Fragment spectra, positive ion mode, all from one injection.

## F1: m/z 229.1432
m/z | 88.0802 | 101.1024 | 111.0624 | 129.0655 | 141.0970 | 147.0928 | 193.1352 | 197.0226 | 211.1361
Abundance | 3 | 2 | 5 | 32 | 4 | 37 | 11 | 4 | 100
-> Tentative composition C12H21O4+. A better scan would help confirm this. Observed at 19.8 min.

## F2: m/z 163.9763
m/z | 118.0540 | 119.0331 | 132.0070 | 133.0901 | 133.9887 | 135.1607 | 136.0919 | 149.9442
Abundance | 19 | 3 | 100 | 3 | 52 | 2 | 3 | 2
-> Likely inorganic or metal-containing ion. A better scan would help confirm this. Estimated probability 0.78. Observed at 19.6 min.

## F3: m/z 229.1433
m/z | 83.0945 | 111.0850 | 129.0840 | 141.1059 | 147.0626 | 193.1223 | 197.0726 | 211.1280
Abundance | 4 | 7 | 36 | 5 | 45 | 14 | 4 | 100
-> Tentative composition C12H21O4+. A better scan would help confirm this. Much of the strong signal is not assigned to this ion. Observed at 19.7 min.

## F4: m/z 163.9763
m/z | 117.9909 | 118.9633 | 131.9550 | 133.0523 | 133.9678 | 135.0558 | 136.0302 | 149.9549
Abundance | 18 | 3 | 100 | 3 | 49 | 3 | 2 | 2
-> Likely inorganic or metal-containing ion. A better scan would help confirm this. Estimated probability 0.76. Observed at 19.7 min.

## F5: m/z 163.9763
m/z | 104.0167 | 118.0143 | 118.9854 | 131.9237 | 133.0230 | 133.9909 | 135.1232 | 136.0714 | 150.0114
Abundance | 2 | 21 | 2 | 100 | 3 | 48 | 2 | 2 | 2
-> Likely inorganic or metal-containing ion. A better scan would help confirm this. Estimated probability 0.67. Observed at 19.8 min.

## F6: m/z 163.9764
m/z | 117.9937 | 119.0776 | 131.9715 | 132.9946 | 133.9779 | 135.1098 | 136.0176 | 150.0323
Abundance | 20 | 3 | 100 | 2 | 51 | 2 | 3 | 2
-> Likely inorganic or metal-containing ion. A better scan would help confirm this. Estimated probability 0.67. Observed at 19.7 min.

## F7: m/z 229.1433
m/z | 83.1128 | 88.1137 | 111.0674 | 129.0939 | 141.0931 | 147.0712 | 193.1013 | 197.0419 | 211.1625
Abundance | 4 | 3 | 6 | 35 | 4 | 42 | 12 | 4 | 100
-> Tentative composition C12H21O4+. A better scan would help confirm this. Much of the strong signal is not assigned to this ion. Observed at 19.7 min.

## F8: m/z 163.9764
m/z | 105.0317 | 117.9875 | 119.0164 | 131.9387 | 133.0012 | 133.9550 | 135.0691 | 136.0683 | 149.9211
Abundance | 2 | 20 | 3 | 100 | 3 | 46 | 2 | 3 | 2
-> Likely inorganic or metal-containing ion. A better scan would help confirm this. Estimated probability 0.65. Observed at 19.7 min.

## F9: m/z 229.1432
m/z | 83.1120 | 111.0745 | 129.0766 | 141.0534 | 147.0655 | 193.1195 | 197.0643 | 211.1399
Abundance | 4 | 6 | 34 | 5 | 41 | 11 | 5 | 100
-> Composition C12H21O4+; not identified further. A better scan would help confirm this. Much of the strong signal is not assigned to this ion. Observed at 19.6 min.

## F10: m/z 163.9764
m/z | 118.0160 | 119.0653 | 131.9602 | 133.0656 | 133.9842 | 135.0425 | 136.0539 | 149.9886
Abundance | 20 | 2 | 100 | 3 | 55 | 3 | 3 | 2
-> Probably not a sample metabolite as such: iron adduct ion, FeC3H8O4+. A better scan would help confirm this. Estimated probability 0.87. Observed at 19.7 min.

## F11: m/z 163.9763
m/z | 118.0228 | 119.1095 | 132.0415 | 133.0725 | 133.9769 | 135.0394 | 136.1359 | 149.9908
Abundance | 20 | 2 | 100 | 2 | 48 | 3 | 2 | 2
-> Likely inorganic or metal-containing ion. A better scan would help confirm this. Estimated probability 0.75. Observed at 19.7 min.

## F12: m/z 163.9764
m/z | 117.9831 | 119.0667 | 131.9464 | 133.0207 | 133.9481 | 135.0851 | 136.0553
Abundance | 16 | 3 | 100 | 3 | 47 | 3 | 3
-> Likely inorganic or metal-containing ion. A better scan would help confirm this. Estimated probability 0.69. Observed at 19.6 min.

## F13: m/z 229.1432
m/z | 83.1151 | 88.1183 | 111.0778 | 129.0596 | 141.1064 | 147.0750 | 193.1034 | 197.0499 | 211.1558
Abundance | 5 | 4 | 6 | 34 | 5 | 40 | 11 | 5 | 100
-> Tentative composition C12H21O4+. A better scan would help confirm this. Much of the strong signal is not assigned to this ion. Observed at 19.6 min.

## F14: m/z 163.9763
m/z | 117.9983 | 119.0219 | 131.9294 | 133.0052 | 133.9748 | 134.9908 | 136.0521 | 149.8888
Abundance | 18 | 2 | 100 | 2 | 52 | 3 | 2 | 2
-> Likely inorganic or metal-containing ion. A better scan would help confirm this. Estimated probability 0.68. Observed at 19.6 min.

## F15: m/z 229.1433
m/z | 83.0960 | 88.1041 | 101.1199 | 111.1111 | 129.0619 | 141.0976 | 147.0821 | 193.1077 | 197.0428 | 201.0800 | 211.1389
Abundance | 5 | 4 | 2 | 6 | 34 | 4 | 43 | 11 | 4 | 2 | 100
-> Tentative composition C12H21O4+. A better scan would help confirm this. Much of the strong signal is not assigned to this ion. Observed at 19.7 min.

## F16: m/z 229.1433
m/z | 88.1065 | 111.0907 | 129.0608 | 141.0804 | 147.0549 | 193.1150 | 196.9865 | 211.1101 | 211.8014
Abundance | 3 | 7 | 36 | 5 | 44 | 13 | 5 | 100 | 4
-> Composition C12H21O4+; not identified further. A better scan would help confirm this. Much of the strong signal is not assigned to this ion. Observed at 19.7 min.

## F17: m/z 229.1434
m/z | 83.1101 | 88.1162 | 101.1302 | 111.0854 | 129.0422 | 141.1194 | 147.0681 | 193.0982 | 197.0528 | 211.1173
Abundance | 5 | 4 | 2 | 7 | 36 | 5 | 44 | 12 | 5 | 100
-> Composition C12H21O4+; not identified further. A better scan would help confirm this. Much of the strong signal is not assigned to this ion. Observed at 19.6 min.

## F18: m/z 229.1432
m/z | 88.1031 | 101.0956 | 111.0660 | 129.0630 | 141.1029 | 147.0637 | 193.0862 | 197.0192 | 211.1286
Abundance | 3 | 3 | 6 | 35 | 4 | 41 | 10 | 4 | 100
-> Tentative composition C12H21O4+. A better scan would help confirm this. Much of the strong signal is not assigned to this ion. Observed at 19.6 min.

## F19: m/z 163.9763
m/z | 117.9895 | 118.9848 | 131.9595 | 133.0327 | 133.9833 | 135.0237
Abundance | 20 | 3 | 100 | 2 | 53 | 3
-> Likely inorganic or metal-containing ion. A better scan would help confirm this. Estimated probability 0.52. Observed at 19.7 min.

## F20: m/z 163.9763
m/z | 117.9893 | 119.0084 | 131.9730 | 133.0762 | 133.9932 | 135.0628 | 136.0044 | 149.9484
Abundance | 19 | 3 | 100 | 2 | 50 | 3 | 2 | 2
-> Likely inorganic or metal-containing ion. A better scan would help confirm this. Estimated probability 0.66. Observed at 19.6 min.

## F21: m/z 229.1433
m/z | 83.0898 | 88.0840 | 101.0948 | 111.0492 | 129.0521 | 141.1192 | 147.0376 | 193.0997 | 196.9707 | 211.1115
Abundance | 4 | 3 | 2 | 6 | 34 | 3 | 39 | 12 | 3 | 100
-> Tentative composition C12H21O4+. A better scan would help confirm this. Much of the strong signal is not assigned to this ion. Observed at 19.7 min.

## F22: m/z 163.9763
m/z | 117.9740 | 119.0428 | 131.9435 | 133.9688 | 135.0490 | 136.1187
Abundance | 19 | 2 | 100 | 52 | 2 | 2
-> Likely inorganic or metal-containing ion. A better scan would help confirm this. Estimated probability 0.70. Observed at 19.6 min.

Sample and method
Organism: Homo sapiens
MS platform: LTQ Orbitrap Velos (Thermo Scientific)
Study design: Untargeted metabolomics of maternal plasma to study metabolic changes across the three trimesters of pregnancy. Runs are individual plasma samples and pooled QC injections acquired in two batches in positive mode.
Run details: material: maternal plasma
Project: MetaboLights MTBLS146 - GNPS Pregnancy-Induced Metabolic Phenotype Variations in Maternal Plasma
Keywords: Homo sapiens
